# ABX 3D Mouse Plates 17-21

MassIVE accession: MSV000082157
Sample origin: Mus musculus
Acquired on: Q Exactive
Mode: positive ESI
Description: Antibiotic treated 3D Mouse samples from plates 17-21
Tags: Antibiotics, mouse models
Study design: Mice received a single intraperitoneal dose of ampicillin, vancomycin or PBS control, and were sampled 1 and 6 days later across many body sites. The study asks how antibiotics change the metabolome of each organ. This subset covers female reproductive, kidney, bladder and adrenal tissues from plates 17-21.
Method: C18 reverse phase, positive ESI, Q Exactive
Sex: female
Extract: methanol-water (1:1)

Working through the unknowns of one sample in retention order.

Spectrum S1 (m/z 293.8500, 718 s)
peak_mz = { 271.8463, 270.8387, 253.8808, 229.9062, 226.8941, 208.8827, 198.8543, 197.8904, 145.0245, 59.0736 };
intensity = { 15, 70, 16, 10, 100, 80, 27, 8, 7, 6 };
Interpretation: Reads as inorganic or metal-containing ion. Estimated probability 0.80.

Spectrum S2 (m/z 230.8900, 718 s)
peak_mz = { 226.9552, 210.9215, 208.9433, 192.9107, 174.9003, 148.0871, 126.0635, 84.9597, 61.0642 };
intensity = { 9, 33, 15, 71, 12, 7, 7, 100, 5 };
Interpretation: Reads as inorganic or metal-containing ion. Estimated probability 0.80.

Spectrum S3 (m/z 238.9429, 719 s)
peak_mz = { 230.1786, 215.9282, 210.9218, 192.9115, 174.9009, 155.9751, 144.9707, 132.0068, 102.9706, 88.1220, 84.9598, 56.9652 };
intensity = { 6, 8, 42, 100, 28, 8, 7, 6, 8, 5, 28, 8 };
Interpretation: Reads as inorganic or metal-containing ion. Estimated probability 0.80.

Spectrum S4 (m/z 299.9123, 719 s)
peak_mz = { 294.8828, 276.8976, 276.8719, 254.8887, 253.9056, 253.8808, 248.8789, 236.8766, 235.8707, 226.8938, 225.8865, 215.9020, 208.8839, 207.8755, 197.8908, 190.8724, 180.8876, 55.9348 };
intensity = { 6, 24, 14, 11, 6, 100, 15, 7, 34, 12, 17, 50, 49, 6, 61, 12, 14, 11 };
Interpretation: Reads as inorganic or metal-containing ion. Estimated probability 0.80.

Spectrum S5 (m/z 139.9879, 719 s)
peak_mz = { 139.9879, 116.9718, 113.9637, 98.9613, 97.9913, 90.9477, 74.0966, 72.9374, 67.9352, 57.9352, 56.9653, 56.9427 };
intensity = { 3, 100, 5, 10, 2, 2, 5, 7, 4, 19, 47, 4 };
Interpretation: Reads as inorganic or metal-containing ion. Estimated probability 0.80.

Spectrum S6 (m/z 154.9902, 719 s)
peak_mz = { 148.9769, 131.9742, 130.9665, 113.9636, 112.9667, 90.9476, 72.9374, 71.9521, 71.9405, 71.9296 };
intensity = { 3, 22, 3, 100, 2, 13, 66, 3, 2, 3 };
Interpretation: Reads as inorganic or metal-containing ion. Estimated probability 0.80.

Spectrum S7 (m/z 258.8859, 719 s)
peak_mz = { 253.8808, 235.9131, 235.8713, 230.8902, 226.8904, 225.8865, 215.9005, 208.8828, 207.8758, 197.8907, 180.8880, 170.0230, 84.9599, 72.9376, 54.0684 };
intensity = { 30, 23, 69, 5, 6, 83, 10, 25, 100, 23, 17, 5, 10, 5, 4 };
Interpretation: Reads as inorganic or metal-containing ion. Estimated probability 0.80.

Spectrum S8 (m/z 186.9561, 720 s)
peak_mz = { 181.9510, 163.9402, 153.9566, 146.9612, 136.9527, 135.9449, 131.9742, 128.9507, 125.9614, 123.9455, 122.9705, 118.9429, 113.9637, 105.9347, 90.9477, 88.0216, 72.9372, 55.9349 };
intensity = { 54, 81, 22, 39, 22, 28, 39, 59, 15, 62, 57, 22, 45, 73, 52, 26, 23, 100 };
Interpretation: Reads as inorganic or metal-containing ion. Estimated probability 0.80.

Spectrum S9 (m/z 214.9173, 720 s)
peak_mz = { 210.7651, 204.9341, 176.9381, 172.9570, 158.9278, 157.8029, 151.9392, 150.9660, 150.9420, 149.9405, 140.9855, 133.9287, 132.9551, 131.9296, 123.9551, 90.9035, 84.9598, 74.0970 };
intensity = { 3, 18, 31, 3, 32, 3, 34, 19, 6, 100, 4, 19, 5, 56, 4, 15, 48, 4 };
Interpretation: Reads as inorganic or metal-containing ion. Estimated probability 0.80.

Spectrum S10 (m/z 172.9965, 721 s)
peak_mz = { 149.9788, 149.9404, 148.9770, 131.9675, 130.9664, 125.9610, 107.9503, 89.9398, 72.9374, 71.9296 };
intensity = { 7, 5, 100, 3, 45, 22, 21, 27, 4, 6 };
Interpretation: Reads as inorganic or metal-containing ion. Estimated probability 0.80.

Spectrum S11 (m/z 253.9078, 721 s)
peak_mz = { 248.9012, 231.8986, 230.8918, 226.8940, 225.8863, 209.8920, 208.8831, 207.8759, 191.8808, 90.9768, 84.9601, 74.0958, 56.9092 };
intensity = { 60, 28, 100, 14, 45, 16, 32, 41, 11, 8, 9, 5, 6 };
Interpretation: Reads as inorganic or metal-containing ion. Estimated probability 0.80.

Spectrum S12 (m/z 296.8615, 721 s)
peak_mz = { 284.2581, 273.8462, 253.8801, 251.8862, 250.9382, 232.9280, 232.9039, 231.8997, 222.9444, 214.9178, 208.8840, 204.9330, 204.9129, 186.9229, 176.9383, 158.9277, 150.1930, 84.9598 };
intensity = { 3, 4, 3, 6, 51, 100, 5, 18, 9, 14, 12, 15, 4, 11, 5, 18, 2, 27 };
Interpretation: Reads as inorganic or metal-containing ion. Estimated probability 0.80.

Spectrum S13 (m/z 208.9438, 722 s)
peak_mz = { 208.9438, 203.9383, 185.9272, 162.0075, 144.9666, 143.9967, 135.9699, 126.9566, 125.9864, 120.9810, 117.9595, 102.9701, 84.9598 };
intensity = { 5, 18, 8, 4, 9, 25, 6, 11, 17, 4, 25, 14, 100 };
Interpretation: Reads as inorganic or metal-containing ion. Estimated probability 0.80.

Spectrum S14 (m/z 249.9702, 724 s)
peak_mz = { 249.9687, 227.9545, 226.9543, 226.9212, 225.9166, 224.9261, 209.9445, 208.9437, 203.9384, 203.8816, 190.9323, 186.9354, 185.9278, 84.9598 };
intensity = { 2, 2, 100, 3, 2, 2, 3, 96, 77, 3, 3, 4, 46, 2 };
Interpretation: Reads as inorganic or metal-containing ion. Estimated probability 0.80.

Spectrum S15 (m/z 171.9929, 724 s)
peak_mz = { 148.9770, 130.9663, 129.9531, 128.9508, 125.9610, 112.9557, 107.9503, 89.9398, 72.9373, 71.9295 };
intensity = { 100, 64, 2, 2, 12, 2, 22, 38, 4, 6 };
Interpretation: Reads as inorganic or metal-containing ion. Estimated probability 0.80.
